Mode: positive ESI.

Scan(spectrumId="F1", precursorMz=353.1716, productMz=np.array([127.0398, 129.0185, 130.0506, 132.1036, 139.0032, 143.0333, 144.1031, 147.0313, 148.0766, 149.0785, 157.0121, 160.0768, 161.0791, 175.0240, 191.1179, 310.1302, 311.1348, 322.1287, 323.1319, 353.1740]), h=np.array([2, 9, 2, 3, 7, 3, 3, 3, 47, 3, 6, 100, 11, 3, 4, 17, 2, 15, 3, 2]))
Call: Precursor loses CH5N to 322.1287. Tentatively CNCCc1c[nH]c2ccc(OC3OC(CO)C(O)C(O)C3O)cc12 or a related isomer (C17H24N2O6, [M+H]+). Likely class: Organooxygen compounds. (p = 0.62). Observed at 25 s.
Possible structures for C17H24N2O6 [M+H]+ (probability): CNCCc1c[nH]c2ccc(OC3OC(CO)C(O)C(O)C3O)cc12, p=0.62 | CNCCc1c[nH]c2cc(OC3OC(CO)C(O)C(O)C3O)ccc12 (in silico), p=0.03 | not listed, p=0.35

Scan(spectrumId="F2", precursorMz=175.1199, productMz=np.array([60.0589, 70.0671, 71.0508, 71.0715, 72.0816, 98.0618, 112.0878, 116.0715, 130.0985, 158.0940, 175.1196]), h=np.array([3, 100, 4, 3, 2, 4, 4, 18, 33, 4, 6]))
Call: Precursor loses CH3NO to 130.0985. Likely Arginine, NC(N)=NCCCC(N)C(=O)O (C6H14N4O2, [M+H]+). Much of the strong signal is not assigned to this ion. Observed at 13 s.

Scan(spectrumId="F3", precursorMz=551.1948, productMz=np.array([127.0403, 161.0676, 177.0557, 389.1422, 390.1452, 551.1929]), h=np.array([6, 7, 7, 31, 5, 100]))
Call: Precursor loses C6H10O5 to 389.1422. By mass alone: 127.0403 C6H7O3+. Observed at 90 s.

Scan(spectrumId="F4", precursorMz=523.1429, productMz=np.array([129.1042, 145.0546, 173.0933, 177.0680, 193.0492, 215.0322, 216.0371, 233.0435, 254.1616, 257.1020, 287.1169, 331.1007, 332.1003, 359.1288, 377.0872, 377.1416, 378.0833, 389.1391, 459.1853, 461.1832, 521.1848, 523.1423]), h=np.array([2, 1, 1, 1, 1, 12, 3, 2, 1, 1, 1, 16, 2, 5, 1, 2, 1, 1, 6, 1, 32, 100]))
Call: Ion formula C22H28NaO13+; adduct and structure open. Observed at 184 s.

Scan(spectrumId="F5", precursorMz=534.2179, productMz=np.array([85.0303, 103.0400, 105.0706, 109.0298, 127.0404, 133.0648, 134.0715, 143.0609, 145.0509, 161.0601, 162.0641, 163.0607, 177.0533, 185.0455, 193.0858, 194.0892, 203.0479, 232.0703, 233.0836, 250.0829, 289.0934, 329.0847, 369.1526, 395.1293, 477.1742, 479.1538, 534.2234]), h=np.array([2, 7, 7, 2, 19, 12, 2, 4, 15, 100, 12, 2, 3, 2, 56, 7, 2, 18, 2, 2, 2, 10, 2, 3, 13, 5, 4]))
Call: Tentatively COc1cc(C=CCOC(=O)CC(C)(O)CC(=O)O)cc(OC)c1OC1OC(CO)C(O)C(O)C1O or a related isomer (C23H32O13, [M+NH4]+). (p = 0.51). Observed at 204 s.
Possible structures for C23H32O13 [M+NH4]+ (probability): COc1cc(C=CCOC(=O)CC(C)(O)CC(=O)O)cc(OC)c1OC1OC(CO)C(O)C(O)C1O, p=0.15 | COc1cc(C=CCO)cc(OC)c1OC1OC(COC(=O)CC(C)(O)CC(=O)O)C(O)C(O)C1O, p=0.06 | not listed, p=0.79

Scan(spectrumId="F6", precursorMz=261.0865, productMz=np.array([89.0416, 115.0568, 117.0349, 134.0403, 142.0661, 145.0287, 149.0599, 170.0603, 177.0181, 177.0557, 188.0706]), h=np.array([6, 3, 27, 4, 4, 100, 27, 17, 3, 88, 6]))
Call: Ion C13H13N2O4+, likely [M+H]+ of C13H12N2O4; structure open. Likely class: Cinnamic acids and derivatives. (p = 0.87). Observed at 96 s.
Possible structures for C13H12N2O4 [M+H]+ (probability): COc1cc(C=CC(=O)Nc2cnoc2)ccc1O (in silico), p=0.09 | COc1cc(C=CC(=O)Nc2ccon2)ccc1O (in silico), p=0.08 | not listed, p=0.83

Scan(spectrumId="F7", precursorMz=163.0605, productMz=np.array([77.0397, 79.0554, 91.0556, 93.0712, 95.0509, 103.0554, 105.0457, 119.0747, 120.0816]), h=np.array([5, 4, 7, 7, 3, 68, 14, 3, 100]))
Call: By mass alone: 103.0554 C8H7+, 93.0712 C7H9+, 91.0556 C7H7+. Observed at 36 s.

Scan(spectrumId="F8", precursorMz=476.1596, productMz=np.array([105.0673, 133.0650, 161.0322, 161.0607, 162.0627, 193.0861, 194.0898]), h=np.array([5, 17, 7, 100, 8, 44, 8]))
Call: Fragments: 193.0861 C11H13O3+, 161.0607 C10H9O2+. Tentative composition C20H30NO10S+. (p = 0.69). Observed at 103 s.

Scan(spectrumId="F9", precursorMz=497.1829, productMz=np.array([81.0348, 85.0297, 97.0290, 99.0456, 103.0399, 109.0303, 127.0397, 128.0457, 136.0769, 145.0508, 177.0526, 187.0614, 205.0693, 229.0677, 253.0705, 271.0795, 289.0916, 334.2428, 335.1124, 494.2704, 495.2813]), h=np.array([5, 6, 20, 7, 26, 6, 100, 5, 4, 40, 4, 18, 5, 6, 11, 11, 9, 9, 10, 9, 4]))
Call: By mass alone: 127.0397 C6H7O3+, 103.0399 C4H7O3+, 97.0290 C5H5O2+, 85.0297 C4H5O2+. Observed at 196 s.

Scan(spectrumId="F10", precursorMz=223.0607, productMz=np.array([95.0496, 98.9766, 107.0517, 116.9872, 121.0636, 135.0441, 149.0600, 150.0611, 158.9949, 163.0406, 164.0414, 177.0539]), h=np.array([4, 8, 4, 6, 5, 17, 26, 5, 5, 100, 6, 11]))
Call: Precursor loses C2H4O2 to 163.0406, C2H2O3 to 149.0600. Main product ions: 163.0406 C9H7O3+, 149.0600 C9H9O2+, 135.0441 C8H7O2+, 95.0496 C6H7O+. Ion C11H11O5+, likely [M+H]+ of C11H10O5; structure open. (p = 0.87). Observed at 168 s.
Possible structures for C11H10O5 [M+H]+ (probability): 2-(5-methoxy-3-oxo-1H-2-benzofuran-1-yl)acetic acid, COc1ccc2c(c1)C(=O)OC2CC(=O)O, p=0.06 | 2-(7-hydroxy-2-oxo-3,4-dihydrochromen-4-yl)acetic acid, O=C(O)CC1CC(=O)Oc2cc(O)ccc21, p=0.05 | not listed, p=0.89

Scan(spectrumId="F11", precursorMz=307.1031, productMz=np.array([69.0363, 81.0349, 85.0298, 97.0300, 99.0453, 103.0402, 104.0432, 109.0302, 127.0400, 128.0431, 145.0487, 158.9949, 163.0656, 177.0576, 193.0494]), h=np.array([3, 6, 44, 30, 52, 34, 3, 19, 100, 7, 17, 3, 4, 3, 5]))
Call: Precursor loses C6H12O6 to 127.0400. Tentative composition C12H19O9+. The call may need more than this one scan. (p = 0.75). Observed at 180 s.
Possible structures for C12H20O10 [M+H-H2O]+ (probability): CC(O)(CC(=O)O)CC(=O)OCC1OC(O)C(O)C(O)C1O, p=0.24 | OCC1=CC(O)C(O)C(OC2C(CO)OC(O)C(O)C2O)O1, p=0.03 | not listed, p=0.73

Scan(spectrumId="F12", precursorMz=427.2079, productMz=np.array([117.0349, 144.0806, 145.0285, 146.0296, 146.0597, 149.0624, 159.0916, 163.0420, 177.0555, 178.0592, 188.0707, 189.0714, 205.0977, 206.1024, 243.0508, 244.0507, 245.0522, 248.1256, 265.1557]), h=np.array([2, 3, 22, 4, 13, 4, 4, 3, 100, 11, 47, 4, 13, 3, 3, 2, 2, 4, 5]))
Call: No confident match or formula. Observed at 50 s.

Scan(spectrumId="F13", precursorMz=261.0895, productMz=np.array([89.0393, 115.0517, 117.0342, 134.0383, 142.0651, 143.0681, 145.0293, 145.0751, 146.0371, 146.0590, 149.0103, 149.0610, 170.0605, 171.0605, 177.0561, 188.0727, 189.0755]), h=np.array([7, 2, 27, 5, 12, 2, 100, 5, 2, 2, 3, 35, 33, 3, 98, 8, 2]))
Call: Fragments: 177.0561 C10H9O3+, 170.0605 C11H8NO+, 149.0610 C9H9O2+, 145.0293 C9H5O2+, 142.0651 C10H8N+, 117.0342 C8H5O+. Ion C13H13N2O4+, likely [M+H]+ of C13H12N2O4; structure open. Likely class: Cinnamic acids and derivatives. (p = 0.87). Observed at 94 s.
Possible structures for C13H12N2O4 [M+H]+ (probability): COc1cc(C=CC(=O)Nc2cnoc2)ccc1O (in silico), p=0.09 | COc1cc(C=CC(=O)Nc2ccon2)ccc1O (in silico), p=0.08 | not listed, p=0.83

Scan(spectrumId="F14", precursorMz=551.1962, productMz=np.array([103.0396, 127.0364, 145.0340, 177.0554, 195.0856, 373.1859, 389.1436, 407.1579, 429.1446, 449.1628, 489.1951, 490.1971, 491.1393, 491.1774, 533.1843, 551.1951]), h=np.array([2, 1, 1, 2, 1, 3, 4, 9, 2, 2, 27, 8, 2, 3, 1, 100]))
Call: Precursor loses C6H10O5 to 389.1436. By mass alone: 103.0396 C4H7O3+. Observed at 181 s.

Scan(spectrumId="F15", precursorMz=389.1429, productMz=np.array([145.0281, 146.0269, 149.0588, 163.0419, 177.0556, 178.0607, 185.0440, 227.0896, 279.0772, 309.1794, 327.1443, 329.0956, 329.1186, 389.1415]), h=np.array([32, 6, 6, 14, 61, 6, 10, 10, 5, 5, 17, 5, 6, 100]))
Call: Precursor loses C6H10O5 to 227.0896. Fragment formulas: 177.0556 C10H9O3+, 145.0281 C9H5O2+. Ion C15H26NaO10+, likely [M+Na]+ of C15H26O10; structure open. (p = 0.84). Observed at 61 s.

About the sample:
Source given for the study: food metagenome
Acquired on: maXis
Study design: Untargeted LC-MS/MS metabolomics of non-fermented liquid foods and beverages such as sauces, juices, milks and sodas, from the Global FoodOmics project. Samples are ethanol extracts of diverse food items, with blanks and a standard mix as controls.
Run details: material: Fruit_juice_NFS; method: C18 RP-UHPLC, positive mode, maXis Impact; extract: ethanol
Data set: GFOP - Food - Plate8 normalLQ
